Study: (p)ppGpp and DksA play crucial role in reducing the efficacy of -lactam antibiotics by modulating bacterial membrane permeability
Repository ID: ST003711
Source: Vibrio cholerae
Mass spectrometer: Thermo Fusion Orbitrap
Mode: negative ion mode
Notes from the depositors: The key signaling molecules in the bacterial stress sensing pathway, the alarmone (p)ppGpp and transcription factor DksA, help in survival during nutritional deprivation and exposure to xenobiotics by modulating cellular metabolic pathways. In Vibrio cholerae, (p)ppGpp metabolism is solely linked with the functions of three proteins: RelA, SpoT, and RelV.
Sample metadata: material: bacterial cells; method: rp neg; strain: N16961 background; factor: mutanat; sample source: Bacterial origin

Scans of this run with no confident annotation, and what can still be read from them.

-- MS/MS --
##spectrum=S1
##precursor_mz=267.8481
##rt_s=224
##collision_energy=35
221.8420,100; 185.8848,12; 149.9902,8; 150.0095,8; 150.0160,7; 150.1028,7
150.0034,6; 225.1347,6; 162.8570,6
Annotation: Reads as inorganic or metal-containing ion. This scan alone may not settle the call. Estimated probability 0.78.

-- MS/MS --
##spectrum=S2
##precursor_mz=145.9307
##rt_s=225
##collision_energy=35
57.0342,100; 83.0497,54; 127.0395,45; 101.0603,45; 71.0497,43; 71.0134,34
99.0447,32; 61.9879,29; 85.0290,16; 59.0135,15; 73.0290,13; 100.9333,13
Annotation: Reads as inorganic or metal-containing ion. This scan alone may not settle the call. Estimated probability 0.78.

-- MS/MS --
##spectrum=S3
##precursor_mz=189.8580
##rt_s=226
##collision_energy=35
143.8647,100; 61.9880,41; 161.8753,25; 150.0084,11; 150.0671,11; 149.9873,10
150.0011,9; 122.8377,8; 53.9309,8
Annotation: Reads as inorganic or metal-containing ion. This scan alone may not settle the call. Estimated probability 0.78.

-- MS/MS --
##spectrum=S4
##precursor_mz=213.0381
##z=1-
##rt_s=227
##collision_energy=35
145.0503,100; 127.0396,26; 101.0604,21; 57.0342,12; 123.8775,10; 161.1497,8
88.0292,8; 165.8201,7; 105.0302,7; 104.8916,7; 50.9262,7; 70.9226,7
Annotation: Ion C7H10NaO6-, likely [M-H+HCOONa]- of C6H10O4; structure open. This ion alone may not settle the call. Estimated probability 0.88.
Peaks:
57.0342 = C3H5O-
101.0604 = C5H9O2-
127.0396 = C6H7O3-
145.0503 = C6H9O4-

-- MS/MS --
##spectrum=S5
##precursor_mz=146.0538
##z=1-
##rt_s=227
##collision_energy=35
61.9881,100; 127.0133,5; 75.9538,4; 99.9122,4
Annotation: Best ion formula, uncertain: C6H9O4-. What was isolated is the M+1 isotope of that ion. The spectrum may be mixed.

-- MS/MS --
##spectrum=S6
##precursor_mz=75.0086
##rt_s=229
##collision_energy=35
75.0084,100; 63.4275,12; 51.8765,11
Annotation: Composition C2H3O3-; not identified further. This scan alone may not settle the call.

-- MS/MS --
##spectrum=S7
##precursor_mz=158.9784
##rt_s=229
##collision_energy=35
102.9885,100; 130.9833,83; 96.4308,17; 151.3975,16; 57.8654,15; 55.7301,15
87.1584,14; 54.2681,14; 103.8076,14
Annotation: Reads as magnesium adduct ion (MgC3H3O6-). This scan alone may not settle the call. Estimated probability 0.84.

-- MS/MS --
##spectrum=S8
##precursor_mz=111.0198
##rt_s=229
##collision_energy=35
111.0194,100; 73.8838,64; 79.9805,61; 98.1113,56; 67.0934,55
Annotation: Best ion formula, uncertain: C4H3N2O2-. Possibly formed in the source. Some main peaks are unassigned, so the spectrum may be mixed.

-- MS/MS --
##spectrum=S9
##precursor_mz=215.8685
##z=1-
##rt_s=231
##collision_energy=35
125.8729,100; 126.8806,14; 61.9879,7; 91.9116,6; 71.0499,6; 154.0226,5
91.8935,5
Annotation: Reads as inorganic or metal-containing ion. Estimated probability 0.80.

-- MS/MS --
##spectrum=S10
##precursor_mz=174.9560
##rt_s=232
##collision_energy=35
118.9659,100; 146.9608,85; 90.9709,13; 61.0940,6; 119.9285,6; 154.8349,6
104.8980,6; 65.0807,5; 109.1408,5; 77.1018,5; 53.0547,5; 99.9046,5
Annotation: Reads as calcium adduct ion (CaC3H3O6-). Estimated probability 0.89.

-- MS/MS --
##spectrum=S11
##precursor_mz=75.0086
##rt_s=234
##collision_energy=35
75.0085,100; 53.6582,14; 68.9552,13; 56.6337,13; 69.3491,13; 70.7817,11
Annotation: Composition C2H3O3-; not identified further. This scan alone may not settle the call.

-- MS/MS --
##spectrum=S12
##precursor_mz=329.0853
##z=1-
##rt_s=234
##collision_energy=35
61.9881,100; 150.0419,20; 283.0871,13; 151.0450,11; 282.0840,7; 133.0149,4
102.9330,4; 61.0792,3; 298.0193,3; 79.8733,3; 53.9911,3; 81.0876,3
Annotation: Unknown.

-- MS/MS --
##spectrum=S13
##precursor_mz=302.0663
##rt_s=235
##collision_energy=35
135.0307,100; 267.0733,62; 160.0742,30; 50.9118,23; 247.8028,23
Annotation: Best ion formula, uncertain: C10H13ClN5O4-. This ion alone may not settle the call. Estimated probability 0.73.
Peaks:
135.0307 = C5H3N4O-

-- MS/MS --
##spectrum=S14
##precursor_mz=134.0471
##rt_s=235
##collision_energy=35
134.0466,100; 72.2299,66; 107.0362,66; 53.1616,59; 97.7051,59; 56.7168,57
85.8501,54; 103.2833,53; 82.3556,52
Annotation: Best ion formula, uncertain: C5H4N5-. This scan alone may not settle the call. Some main peaks are unassigned, so the spectrum may be mixed.

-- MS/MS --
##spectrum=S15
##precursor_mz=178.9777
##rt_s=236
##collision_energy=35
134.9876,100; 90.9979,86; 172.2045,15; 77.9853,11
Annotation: Reads as inorganic or metal-containing ion. This scan alone may not settle the call. Estimated probability 0.78.

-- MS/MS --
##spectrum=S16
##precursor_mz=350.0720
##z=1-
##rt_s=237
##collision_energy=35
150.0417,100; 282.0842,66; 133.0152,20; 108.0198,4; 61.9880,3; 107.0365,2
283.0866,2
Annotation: [M-H+HCOONa]- of C10H13N5O5; a weak lead is Guanosine, Nc1nc2c(ncn2C2OC(CO)C(O)C2O)c(=O)[nH]1 or something close to it. This ion alone may not settle the call. Estimated probability 0.52.
Peaks:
150.0417 = C5H4N5O-
282.0842 = C10H12N5O5-
